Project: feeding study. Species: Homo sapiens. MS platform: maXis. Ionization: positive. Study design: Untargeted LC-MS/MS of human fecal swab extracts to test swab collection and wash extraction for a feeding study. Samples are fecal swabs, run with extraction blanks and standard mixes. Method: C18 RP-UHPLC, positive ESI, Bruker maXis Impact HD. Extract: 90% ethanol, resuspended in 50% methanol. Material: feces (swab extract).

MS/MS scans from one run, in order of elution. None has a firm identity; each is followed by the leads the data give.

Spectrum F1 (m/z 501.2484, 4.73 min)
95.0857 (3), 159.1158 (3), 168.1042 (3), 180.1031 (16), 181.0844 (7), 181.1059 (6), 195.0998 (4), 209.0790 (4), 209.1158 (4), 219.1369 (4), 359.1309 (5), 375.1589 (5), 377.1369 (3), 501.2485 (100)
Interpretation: By mass alone: 95.0857 C7H11+. Formula candidates: C29H33N4O4+ 0.10. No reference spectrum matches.

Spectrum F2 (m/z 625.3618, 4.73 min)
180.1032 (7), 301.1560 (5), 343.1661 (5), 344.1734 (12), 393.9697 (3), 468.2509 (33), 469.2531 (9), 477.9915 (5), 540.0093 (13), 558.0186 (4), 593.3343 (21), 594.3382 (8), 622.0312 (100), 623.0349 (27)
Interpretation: Ion formula probably C34H49N4O7+. This scan alone may not settle the call. Much of the strong signal is not assigned to this ion.

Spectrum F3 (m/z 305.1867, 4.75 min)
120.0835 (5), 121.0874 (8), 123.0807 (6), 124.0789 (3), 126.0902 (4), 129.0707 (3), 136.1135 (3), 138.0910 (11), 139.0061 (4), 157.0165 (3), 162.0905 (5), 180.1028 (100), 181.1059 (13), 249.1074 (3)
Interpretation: Formula candidates: C17H25N2O3+ 0.17. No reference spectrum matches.

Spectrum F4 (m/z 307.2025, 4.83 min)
83.0854 (5, C6H11+), 108.0805 (4), 110.0954 (3), 122.0967 (75, C8H12N+), 123.0821 (2), 123.1006 (9), 126.0918 (9, C7H12NO+), 136.1128 (3), 164.1078 (16, C10H14NO+), 180.1023 (10, C10H14NO2+), 182.1183 (100, C10H16NO2+), 183.1213 (9), 247.1806 (16, C15H23N2O+ loss of C2H4O2), 248.1839 (2)
Interpretation: Ion formula probably C17H27N2O3+. (p = 0.51)

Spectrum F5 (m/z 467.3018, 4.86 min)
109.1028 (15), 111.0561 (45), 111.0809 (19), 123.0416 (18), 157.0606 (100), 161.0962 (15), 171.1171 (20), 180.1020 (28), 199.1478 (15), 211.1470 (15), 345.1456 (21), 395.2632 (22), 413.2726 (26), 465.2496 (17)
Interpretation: Neutral losses: 3 H2O to 413.2726. By mass alone: 171.1171 C13H15+, 111.0561 C5H7N2O+. No formula scored well. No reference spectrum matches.

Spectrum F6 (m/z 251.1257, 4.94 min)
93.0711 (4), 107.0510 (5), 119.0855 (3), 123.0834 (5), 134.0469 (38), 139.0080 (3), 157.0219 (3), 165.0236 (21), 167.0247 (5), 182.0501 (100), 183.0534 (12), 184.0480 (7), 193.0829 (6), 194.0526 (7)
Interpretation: Ion formula probably C12H20NaO4+. This spectrum alone may not be enough to confirm it. Much of the strong signal is not assigned to this ion.

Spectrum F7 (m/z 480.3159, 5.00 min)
123.0820 (4), 168.1031 (4, C9H14NO2+), 172.0755 (3), 180.1062 (3), 190.0861 (3), 267.1252 (3), 285.1638 (5), 313.1567 (13), 314.1599 (3), 380.3315 (5), 382.3486 (100, C27H44N+ loss of H2O4S), 383.3520 (39), 384.3552 (5), 400.3626 (4)
Interpretation: Ion C27H46NO4S+, likely [M+H]+ of C27H45NO4S; structure open. Class: Steroids and steroid derivatives. (p = 0.75)

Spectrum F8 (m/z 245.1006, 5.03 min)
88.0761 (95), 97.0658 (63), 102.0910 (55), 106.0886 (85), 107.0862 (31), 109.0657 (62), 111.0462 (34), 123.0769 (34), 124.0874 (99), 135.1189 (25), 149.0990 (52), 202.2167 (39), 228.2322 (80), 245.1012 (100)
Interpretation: By mass alone: 109.0657 C7H9O+, 107.0862 C8H11+, 88.0761 C4H10NO+. No formula scored well. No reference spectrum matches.

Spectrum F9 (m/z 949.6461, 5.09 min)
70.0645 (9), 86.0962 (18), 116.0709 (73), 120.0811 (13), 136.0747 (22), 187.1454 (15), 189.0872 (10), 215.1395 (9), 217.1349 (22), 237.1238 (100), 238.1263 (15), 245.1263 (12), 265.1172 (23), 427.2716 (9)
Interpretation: By mass alone: 120.0811 C8H10N+, 116.0709 C5H10NO2+, 86.0962 C5H12N+, 70.0645 C4H8N+. No formula scored well. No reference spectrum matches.

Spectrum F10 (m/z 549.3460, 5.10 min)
217.0643 (3), 261.1107 (3), 299.1771 (53), 300.1847 (100), 301.1884 (17), 302.1909 (2), 424.2607 (13), 425.2694 (15, C27H37O4+), 426.2728 (6), 547.3616 (3), 549.3466 (27, C32H45N4O4+ precursor)
Interpretation: Ion C32H45N4O4+, likely [M+H]+ of C32H44N4O4; structure open. Class: Tetrapyrroles and derivatives. This scan alone may not settle the call. (p = 0.85)

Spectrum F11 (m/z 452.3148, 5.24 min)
95.0607 (3), 110.0723 (9), 209.0806 (5), 373.2872 (3), 379.2977 (4), 388.2964 (8, C23H38N3O2+ loss of CH2O2 + H2O), 389.3000 (3), 391.3000 (9), 406.3093 (100, C23H40N3O3+ loss of CH2O2), 407.3132 (24), 408.3203 (8, C23H42N3O3+ loss of CO2), 409.3253 (3), 452.3150 (84, C24H42N3O5+ precursor)
Interpretation: Ion C24H42N3O5+, likely [M+H]+ of C24H41N3O5; structure open. (p = 0.78).
Possible structures for C24H41N3O5 [M+H]+ (probability): O=C(O)CCCCCCCCCCCCCCCCC(=O)NC(Cc1cnc[nH]1)C(=O)O (in silico): 0.17; none of these: 0.83

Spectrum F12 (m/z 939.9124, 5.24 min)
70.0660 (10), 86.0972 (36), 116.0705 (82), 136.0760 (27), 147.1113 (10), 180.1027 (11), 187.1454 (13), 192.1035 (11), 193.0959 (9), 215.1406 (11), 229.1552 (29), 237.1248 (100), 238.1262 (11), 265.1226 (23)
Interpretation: By mass alone: 116.0705 C5H10NO2+, 86.0972 C5H12N+, 70.0660 C4H8N+. No formula scored well. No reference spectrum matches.

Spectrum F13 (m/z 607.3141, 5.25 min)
108.0809 (8, C7H10N+), 123.0410 (10), 137.0565 (6), 148.0764 (11, C9H10NO+), 150.0926 (41, C9H12NO+), 166.0873 (36, C9H12NO2+), 168.1031 (100, C9H14NO2+), 180.1029 (19, C10H14NO2+), 197.0793 (9), 275.1757 (46, C16H23N2O2+), 291.1736 (10, C21H23O+), 293.1873 (90), 294.1913 (7), 301.1571 (14)
Interpretation: Ion C33H43N4O7+, likely [M+H]+ of C33H42N4O7; structure open. (p = 0.73)

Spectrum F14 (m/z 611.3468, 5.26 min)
108.0810 (9, C7H10N+), 126.0923 (4), 150.0920 (42, C9H12NO+), 151.0947 (5), 166.0864 (6, C9H12NO2+), 168.1027 (100, C9H14NO2+), 169.1049 (12), 180.1032 (25, C10H14NO2+), 233.1660 (5, C14H21N2O+), 275.1768 (38, C16H23N2O2+), 276.1810 (6), 293.1874 (73), 294.1912 (13), 611.3506 (4)
Interpretation: Ion formula probably C33H47N4O7+. Class: Tetrapyrroles and derivatives. (p = 0.85)

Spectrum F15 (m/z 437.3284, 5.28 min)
95.0863 (47, C7H11+), 107.0875 (29), 145.1018 (27, C11H13+), 147.1167 (33, C11H15+), 159.1178 (39, C12H15+), 187.1494 (36, C14H19+), 211.1507 (29), 213.1660 (94), 231.1763 (45, C16H23O+), 241.1956 (28), 347.2752 (40, C26H35+ loss of H10O5), 365.2874 (100), 383.2972 (74, C26H39O2+ loss of 3 H2O), 401.3098 (33)
Interpretation: Ion C26H45O5+, likely [M+H]+ of C26H44O5; structure open. (p = 0.74)

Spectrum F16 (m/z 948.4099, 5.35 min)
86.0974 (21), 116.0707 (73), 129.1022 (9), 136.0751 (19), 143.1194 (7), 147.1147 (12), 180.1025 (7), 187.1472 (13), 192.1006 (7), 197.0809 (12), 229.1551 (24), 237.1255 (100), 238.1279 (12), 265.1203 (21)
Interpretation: By mass alone: 116.0707 C5H10NO2+, 86.0974 C5H12N+. No formula scored well. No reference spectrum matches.

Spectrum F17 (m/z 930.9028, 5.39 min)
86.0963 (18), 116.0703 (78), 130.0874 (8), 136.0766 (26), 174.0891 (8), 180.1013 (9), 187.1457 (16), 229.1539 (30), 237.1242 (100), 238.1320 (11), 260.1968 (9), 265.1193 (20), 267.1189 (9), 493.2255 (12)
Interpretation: By mass alone: 136.0766 C8H10NO+, 130.0874 C6H12NO2+, 116.0703 C5H10NO2+, 86.0963 C5H12N+. No formula scored well. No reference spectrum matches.

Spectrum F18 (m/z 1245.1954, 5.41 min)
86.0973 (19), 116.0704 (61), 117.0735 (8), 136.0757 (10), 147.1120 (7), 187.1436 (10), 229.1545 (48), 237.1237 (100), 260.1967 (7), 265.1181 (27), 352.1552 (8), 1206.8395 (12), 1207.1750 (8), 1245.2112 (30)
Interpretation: By mass alone: 147.1120 C6H15N2O2+, 116.0704 C5H10NO2+, 86.0973 C5H12N+. No formula scored well. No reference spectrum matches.

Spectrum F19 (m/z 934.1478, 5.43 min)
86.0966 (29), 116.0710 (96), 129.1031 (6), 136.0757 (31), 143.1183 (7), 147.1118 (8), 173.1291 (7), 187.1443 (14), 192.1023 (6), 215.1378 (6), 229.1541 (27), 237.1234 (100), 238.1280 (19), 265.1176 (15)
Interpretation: By mass alone: 147.1118 C6H15N2O2+, 129.1031 C6H13N2O+, 116.0710 C5H10NO2+, 86.0966 C5H12N+. No formula scored well. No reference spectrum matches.

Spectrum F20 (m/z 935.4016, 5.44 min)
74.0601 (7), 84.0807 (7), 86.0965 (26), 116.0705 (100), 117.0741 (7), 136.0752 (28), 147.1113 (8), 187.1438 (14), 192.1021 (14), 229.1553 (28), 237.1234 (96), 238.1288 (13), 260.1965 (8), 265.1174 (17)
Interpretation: By mass alone: 116.0705 C5H10NO2+, 86.0965 C5H12N+, 84.0807 C5H10N+, 74.0601 C3H8NO+. No formula scored well. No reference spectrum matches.

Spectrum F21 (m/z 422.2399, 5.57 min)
108.0802 (6, C7H10N+), 126.0907 (3), 130.0638 (100, C9H8N+), 131.0669 (10), 150.0907 (4), 159.1151 (3), 168.0999 (39), 169.1024 (4), 180.1000 (27), 181.1021 (3), 275.1721 (3), 293.1828 (7), 295.1443 (2), 385.3053 (3)
Interpretation: Ion C25H32N3O3+, likely [M+H]+ of C25H31N3O3; structure open. (p = 0.88)

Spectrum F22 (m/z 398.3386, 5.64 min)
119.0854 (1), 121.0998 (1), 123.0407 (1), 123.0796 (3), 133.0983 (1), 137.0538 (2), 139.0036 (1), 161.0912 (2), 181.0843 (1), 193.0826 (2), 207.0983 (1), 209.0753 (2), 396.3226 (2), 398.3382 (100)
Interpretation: By mass alone: 161.0912 C6H13N2O3+, 119.0854 C9H11+. No formula scored well. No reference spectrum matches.

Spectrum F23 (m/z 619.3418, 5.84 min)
148.0717 (12, C4H10N3O3+), 180.1005 (7), 202.0821 (59), 203.0857 (6), 313.1512 (4), 315.1651 (100), 316.1675 (19), 327.1655 (33), 328.1688 (6), 475.9898 (3), 477.9893 (4), 540.0020 (9), 558.0101 (3), 619.3410 (21, C33H48N4NaO6+ precursor)
Interpretation: [M+Na]+ of C33H48N4O6, probably Stercobilinogen, CCC1C(=O)NC(Cc2[nH]c(Cc3[nH]c(CC4NC(=O)C(C)C4CC)c(C)c3CCC(=O)O)c(CCC(=O)O)c2C)C1C. (p = 0.71).
Possible structures for C33H48N4O6 [M+Na]+ (probability): Stercobilinogen, CCC1C(=O)NC(Cc2[nH]c(Cc3[nH]c(CC4NC(=O)C(C)C4CC)c(C)c3CCC(=O)O)c(CCC(=O)O)c2C)C1C: 0.71; none of these: 0.29

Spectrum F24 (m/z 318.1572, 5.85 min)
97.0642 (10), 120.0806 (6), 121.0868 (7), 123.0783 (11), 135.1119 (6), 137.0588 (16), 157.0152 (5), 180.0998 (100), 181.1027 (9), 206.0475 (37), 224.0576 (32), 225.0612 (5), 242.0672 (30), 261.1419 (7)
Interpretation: By mass alone: 135.1119 C5H15N2O2+, 120.0806 C8H10N+. No formula scored well. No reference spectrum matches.

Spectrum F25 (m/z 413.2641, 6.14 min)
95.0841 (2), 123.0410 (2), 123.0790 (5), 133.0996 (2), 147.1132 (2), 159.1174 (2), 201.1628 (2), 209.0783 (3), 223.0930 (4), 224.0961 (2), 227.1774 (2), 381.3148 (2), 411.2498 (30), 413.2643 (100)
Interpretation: Ion formula probably C24H38NaO4+. This scan alone may not settle the call.

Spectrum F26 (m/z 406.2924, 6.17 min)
145.0993 (26), 147.1163 (40, C11H15+), 148.1184 (8), 161.1299 (9), 199.1475 (12, C15H19+), 213.1636 (9, C16H21+), 307.2397 (17, C23H31+ loss of CH9NO4), 325.2509 (100, C23H33O+ loss of CH7NO3), 326.2540 (22), 335.2372 (17, C24H31O+ loss of H9NO3), 353.2462 (37, C24H33O2+ loss of 2 H2O + NH3), 354.2469 (10), 371.2555 (60, C24H35O3+ loss of H2O + NH3), 372.2588 (12)
Interpretation: [M+NH4]+ of C24H36O4; a weak lead is 3,12-Diketocholanic acid, CC(CCC(=O)O)C1CCC2C3CCC4CC(=O)CCC4(C)C3CC(=O)C12C or something close to it. (p = 0.52).
Possible structures for C24H36O4 [M+NH4]+ (probability): 3,12-Diketocholanic acid, CC(CCC(=O)O)C1CCC2C3CCC4CC(=O)CCC4(C)C3CC(=O)C12C: 0.43; 3,7-Diketocholanic acid, CC(CCC(=O)O)C1CCC2C3C(=O)CC4CC(=O)CCC4(C)C3CCC12C: 0.07; none of these: 0.50

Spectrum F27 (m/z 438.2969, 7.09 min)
123.0411 (21), 123.0804 (11), 137.0598 (7), 137.0973 (10, C9H13O+), 181.0807 (10), 193.0821 (12), 209.0769 (23), 237.1111 (9), 251.0864 (8), 251.1253 (7), 265.1041 (9), 266.2837 (100, C18H36N+), 267.2874 (13), 284.2940 (21, C18H38NO+)
Interpretation: Tentatively the lipid LPE O-16:1 (C21H44NO6P, [M+H]+). (p = 0.59)

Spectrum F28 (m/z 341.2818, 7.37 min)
107.0862 (37, C8H11+), 109.1014 (45, C8H13+), 119.0871 (62), 123.0817 (73), 135.1174 (100, C10H15+), 145.0987 (56), 149.0983 (39), 149.1323 (49, C11H17+), 159.1174 (45, C12H15+), 161.1318 (46, C12H17+), 183.0626 (48), 209.0770 (73), 241.1961 (44, C18H25+), 323.2734 (70, C24H35+ loss of H2O)
Interpretation: Ion formula probably C24H37O+. (p = 0.88)

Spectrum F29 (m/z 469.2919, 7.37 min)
98.9846 (48, H4O4P+), 111.0811 (8, C7H11O+), 121.0612 (9), 121.1016 (9, C9H13+), 123.0416 (17), 123.0813 (12), 147.1169 (10, C11H15+), 153.0550 (8, C8H9O3+), 155.0099 (100, C3H8O5P+), 181.0830 (12), 209.0781 (17), 229.0484 (13), 237.1084 (13), 265.1049 (11)
Interpretation: Probably LPG O-16:1, C22H45O8P, as [M+H]+. (p = 0.72)
